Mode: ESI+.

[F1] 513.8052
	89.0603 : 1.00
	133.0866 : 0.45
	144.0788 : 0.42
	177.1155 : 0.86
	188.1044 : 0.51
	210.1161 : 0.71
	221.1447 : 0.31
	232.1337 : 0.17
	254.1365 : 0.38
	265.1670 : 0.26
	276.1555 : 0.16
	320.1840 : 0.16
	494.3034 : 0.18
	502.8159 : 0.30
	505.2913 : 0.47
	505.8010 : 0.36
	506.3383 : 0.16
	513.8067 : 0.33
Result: By mass alone: 89.0603 C4H9O2+. It comes off at 3.5 min.

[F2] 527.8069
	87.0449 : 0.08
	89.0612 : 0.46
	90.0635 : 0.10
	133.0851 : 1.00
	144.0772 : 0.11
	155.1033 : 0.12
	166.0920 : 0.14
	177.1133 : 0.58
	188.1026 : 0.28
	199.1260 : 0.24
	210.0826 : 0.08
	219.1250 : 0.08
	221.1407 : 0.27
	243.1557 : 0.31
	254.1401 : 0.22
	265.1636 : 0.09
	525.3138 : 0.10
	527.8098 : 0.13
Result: By mass alone: 87.0449 C4H7O2+. It comes off at 3.5 min.

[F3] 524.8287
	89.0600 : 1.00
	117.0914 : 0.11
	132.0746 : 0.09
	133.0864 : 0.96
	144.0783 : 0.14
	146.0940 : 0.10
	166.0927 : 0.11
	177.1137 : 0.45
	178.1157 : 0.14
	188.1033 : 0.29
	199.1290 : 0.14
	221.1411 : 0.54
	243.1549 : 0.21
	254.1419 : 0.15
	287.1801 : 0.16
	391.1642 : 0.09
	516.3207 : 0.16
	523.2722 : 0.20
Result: By mass alone: 117.0914 C6H13O2+, 89.0600 C4H9O2+. It comes off at 3.5 min.

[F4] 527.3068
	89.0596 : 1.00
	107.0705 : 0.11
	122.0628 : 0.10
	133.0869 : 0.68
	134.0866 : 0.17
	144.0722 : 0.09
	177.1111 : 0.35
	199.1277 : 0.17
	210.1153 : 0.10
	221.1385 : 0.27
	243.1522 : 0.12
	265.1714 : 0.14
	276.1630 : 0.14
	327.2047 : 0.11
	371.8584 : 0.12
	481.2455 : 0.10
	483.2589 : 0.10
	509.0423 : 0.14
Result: Ion formula probably C24H47O12+. Another ion of the same compound would help confirm this. It comes off at 3.5 min.

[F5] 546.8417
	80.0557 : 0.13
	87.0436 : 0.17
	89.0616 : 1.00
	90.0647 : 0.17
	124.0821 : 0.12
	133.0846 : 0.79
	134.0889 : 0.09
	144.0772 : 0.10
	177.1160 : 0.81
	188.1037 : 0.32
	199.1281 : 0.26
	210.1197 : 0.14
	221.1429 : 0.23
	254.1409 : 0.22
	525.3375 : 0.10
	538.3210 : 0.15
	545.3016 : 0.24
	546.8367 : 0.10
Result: By mass alone: 87.0436 C4H7O2+. It comes off at 3.5 min.

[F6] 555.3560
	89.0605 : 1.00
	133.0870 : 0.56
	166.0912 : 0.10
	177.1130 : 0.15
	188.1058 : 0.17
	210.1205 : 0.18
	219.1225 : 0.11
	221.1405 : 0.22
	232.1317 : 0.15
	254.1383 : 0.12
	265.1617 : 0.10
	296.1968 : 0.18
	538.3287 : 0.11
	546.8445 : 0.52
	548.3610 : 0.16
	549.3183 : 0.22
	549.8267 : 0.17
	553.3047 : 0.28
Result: Ion formula probably C30H51O9+. A better scan would help confirm this. It comes off at 3.5 min.

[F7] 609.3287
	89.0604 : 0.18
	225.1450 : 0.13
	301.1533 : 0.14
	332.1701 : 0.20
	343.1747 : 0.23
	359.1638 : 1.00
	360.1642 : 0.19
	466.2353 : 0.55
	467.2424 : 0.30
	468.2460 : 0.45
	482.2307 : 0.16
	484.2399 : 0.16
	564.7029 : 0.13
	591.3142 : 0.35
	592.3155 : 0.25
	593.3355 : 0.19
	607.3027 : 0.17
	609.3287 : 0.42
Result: Likely formula C33H44N4O7 ([M+H]+, ion C33H45N4O7+). Likely class: Tetrapyrroles and derivatives. A better scan would help confirm this. (p = 0.88). It comes off at 3.5 min.
Annotated peaks: 225.1450 C8H21N2O5+ | 301.1533 C17H21N2O3+ | 332.1701 C15H26NO7+ | 359.1638 C24H23O3+ | 467.2424 C28H35O6+ loss of C5H10N4O | 468.2460 C26H34N3O5+ loss of C7H11NO2 | 482.2307 C31H32NO4+ loss of C2H13N3O3 | 591.3142 C33H43N4O6+ loss of H2O | 609.3287 precursor

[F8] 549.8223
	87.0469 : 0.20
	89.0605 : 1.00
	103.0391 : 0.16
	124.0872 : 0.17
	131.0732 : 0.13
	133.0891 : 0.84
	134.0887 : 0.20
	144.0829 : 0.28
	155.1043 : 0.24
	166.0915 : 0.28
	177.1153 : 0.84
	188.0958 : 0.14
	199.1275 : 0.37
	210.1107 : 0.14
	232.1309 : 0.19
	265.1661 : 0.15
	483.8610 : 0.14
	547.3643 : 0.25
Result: By mass alone: 103.0391 C4H7O3+, 89.0605 C4H9O2+. It comes off at 3.6 min.

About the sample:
Organism: Homo sapiens
Mass spectrometer: maXis
Study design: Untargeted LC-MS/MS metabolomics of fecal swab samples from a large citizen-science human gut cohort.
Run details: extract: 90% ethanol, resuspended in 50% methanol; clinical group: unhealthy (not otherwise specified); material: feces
Data set: AmericanGut3K dataset
Repository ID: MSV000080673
